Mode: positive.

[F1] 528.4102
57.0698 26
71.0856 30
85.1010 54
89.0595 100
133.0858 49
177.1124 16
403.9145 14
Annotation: [M+NH4]+ of C26H54O9; a weak lead is CCCCCCCCCCOCCOCCOCCOCCOCCOCCOCCOCCO or something close to it. Observed at 333 s.
Structure candidates for C26H54O9 [M+NH4]+, most likely first: CCCCCCCCCCOCCOCCOCCOCCOCCOCCOCCOCCO, p=0.70; something else, p=0.30
Peaks: 177.1124: C8H17O4+; 133.0858: C6H13O3+; 89.0595: C4H9O2+; 85.1010: C6H13+; 71.0856: C5H11+; 57.0698: C4H9+

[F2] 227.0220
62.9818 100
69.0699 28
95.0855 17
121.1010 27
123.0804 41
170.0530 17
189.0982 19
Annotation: Fragments with one fitting formula: 69.0699 C5H9+. The spectrum may be mixed. Observed at 334 s.

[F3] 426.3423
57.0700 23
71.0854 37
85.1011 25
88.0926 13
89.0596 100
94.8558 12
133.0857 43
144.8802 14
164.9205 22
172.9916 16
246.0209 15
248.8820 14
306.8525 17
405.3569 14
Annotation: Best ion formula, uncertain: C21H48NO7+. This spectrum alone may not be enough to confirm it. Observed at 334 s.
Structure candidates for C21H44O7 [M+NH4]+, most likely first: CC(O)COC(C)COC(C)COC(C)COC(C)COC(C)COC(C)C (in silico), p=0.09; CC(C)OC(C)COC(C)COC(C)COC(C)COC(C)COC(C)CO, p=0.06; something else, p=0.85
Peaks: 133.0857: C6H13O3+; 89.0596: C4H9O2+; 85.1011: C6H13+; 71.0854: C5H11+; 57.0700: C4H9+

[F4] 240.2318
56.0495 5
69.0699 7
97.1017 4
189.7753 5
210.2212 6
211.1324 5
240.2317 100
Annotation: Best ion formula, uncertain: C15H30NO+. Observed at 335 s.
Structure candidates for C15H29NO [M+H]+, most likely first: 3-((3R,5S)-3-butyloctahydroindolizin-5-yl)propan-1-ol, CCCCC1CCC2CCCC(CCCO)N12, p=0.22; Cyclopentadecanone Oxime, ON=C1CCCCCCCCCCCCCC1, p=0.10; CC(O)CCCCCC1CCC2CCC(C)N12, p=0.04; something else, p=0.64
Peaks: 240.2317: C15H30NO+ (precursor); 210.2212: C14H28N+ (CH2O lost); 97.1017: C7H13+ (C8H17NO lost); 69.0699: C5H9+ (C10H21NO lost); 56.0495: C3H6N+ (C12H24O lost)

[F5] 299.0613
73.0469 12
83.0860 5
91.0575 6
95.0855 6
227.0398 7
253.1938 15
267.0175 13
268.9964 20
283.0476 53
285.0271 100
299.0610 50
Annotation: Fragments with one fitting formula: 95.0855 C7H11+, 83.0860 C6H11+. Observed at 335 s.

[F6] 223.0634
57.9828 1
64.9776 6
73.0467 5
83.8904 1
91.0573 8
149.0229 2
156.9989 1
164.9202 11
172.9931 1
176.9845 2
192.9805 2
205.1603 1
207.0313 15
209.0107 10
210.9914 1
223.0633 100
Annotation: Likely siloxane background ion. Observed at 336 s.

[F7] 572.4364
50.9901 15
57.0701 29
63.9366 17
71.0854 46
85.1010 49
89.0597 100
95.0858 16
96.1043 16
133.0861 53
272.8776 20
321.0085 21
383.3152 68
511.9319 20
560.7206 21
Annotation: [M+NH4]+ of C28H58O10; a weak lead is CCCCCCCCCCOCCOCCOCCOCCOCCOCCOCCOCCOCCO or something close to it. Observed at 338 s.
Structure candidates for C28H58O10 [M+NH4]+, most likely first: CCCCCCCCCCOCCOCCOCCOCCOCCOCCOCCOCCOCCO, p=0.59; something else, p=0.41
Peaks: 133.0861: C6H13O3+; 95.0858: C7H11+; 89.0597: C4H9O2+; 85.1010: C6H13+; 71.0854: C5H11+; 57.0701: C4H9+

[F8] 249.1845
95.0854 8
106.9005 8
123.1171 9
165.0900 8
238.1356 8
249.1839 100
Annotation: Best ion formula, uncertain: C16H25O2+. Observed at 338 s.
Peaks: 249.1839: C16H25O2+ (precursor); 165.0900: C10H13O2+ (C6H12 lost); 123.1171: C9H15+ (C7H10O2 lost); 95.0854: C7H11+ (C9H14O2 lost)

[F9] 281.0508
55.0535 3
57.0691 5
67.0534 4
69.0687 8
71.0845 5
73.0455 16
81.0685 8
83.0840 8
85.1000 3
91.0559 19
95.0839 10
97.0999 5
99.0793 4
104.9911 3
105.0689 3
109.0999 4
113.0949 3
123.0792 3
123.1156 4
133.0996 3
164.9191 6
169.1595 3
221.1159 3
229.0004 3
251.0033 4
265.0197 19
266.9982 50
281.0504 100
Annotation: Likely siloxane background ion. Observed at 340 s.

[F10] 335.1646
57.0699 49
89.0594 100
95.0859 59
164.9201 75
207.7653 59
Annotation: [M+Na]+ of C17H28O3S; probably 4-undecylbenzenesulfonic acid, CCCCCCCCCCCc1ccc(S(=O)(=O)O)cc1 or a near isomer. A better scan would help confirm this. Observed at 340 s.
Structure candidates for C17H28O3S [M+Na]+, most likely first: 4-undecylbenzenesulfonic acid, CCCCCCCCCCCc1ccc(S(=O)(=O)O)cc1, p=0.73; something else, p=0.27
Peaks: 95.0859: C7H11+; 57.0699: C4H9+

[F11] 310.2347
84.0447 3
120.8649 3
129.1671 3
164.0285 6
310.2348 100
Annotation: Ion formula C16H33NNaO3+; adduct and structure open. This ion alone may not settle the call. Observed at 342 s.

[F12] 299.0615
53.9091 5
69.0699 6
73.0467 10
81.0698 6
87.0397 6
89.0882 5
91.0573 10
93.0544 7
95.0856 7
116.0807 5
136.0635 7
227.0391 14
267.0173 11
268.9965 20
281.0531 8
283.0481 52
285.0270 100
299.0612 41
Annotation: Fragments with one fitting formula: 95.0856 C7H11+, 93.0544 C3H9O3+, 81.0698 C6H9+, 69.0699 C5H9+. Observed at 342 s.

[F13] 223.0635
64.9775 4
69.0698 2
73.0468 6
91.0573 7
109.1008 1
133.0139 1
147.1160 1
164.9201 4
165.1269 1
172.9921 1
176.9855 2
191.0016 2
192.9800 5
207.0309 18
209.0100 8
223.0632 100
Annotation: Likely siloxane background ion. Observed at 343 s.

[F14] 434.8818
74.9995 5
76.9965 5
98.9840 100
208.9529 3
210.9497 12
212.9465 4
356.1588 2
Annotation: Likely inorganic or metal-containing ion. Observed at 343 s.

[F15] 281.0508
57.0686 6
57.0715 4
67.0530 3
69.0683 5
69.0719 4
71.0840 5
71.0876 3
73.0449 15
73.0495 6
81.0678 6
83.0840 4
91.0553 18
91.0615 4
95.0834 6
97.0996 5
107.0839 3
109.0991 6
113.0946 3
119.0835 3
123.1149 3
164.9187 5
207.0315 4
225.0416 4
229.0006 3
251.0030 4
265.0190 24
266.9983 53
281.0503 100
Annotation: Likely siloxane background ion. Observed at 346 s.

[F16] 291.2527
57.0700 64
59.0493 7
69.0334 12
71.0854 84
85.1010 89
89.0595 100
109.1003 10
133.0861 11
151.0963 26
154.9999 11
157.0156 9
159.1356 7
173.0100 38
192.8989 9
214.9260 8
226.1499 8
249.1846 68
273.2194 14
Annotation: [M+H]+ of C16H34O4; a weak lead is 2-[2-(2-decoxyethoxy)ethoxy]ethanol, CCCCCCCCCCOCCOCCOCCO or something close to it. Observed at 349 s.
Structure candidates for C16H34O4 [M+H]+, most likely first: 2-[2-(2-decoxyethoxy)ethoxy]ethanol, CCCCCCCCCCOCCOCCOCCO, p=0.61; something else, p=0.39
Peaks: 151.0963: C6H15O4+ (C10H20 lost); 109.1003: C8H13+ (C8H22O4 lost); 85.1010: C6H13+; 71.0854: C5H11+; 69.0334: C4H5O+; 59.0493: C3H7O+; 57.0700: C4H9+

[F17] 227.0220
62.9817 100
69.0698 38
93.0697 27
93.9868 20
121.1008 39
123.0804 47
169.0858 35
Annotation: Fragments with one fitting formula: 69.0698 C5H9+. The spectrum may be mixed. Observed at 349 s.

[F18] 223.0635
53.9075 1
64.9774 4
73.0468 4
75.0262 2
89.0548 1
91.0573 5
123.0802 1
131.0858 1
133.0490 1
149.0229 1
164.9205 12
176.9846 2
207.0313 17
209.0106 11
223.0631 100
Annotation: Likely siloxane background ion. Observed at 349 s.

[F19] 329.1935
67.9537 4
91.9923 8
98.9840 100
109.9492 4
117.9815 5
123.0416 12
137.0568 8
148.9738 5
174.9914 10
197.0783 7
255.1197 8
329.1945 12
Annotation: Formula candidates: C15H30NaO6+, score 0.20. Observed at 351 s.

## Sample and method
Organism: Homo sapiens
Mass spectrometer: Thermo Q Exactive Orbitrap
Preparation in this study: Cells washed with saline, scraped into cold methanol with internal standards; polar lipids analysed on a C18 column (A549 also on C30), positive mode, Q Exactive Orbitrap, full scan 220-2500 m/z at 140,000 resolution.
Material: lung cancer cells
Method: reversed phase C18, positive mode
Time: 24 hours
Strain: A549
Treatment: 13C3 serine tracer
Genotype: wild type
Dataset: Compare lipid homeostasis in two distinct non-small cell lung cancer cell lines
